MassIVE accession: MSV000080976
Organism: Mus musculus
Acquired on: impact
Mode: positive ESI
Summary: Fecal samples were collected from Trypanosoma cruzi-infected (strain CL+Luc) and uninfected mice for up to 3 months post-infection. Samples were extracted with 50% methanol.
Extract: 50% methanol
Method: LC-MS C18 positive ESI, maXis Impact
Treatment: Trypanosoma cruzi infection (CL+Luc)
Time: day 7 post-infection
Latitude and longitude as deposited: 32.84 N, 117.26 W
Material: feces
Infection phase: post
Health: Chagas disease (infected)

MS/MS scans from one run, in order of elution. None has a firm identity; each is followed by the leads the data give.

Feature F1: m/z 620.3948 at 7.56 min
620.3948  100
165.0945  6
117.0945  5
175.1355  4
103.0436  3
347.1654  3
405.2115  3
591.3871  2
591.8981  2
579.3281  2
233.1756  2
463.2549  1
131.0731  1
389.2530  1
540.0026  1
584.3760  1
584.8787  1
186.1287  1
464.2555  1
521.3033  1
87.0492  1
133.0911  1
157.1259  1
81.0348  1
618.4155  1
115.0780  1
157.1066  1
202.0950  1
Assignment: Mass differences fit 2 H2O to 584.3760. Formula: undetermined. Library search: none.

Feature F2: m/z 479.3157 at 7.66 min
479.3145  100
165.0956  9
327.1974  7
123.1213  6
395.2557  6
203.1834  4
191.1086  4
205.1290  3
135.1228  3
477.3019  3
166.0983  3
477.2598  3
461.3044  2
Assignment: Ion formula probably C29H44NaO4+. A better scan would help confirm this.

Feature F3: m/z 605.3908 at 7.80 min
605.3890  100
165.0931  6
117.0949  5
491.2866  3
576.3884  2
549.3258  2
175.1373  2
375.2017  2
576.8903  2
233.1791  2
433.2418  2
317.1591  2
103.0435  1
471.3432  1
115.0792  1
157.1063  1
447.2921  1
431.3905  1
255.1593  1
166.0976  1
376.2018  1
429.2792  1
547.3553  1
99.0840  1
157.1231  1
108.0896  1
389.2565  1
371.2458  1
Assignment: Formula: undetermined. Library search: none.
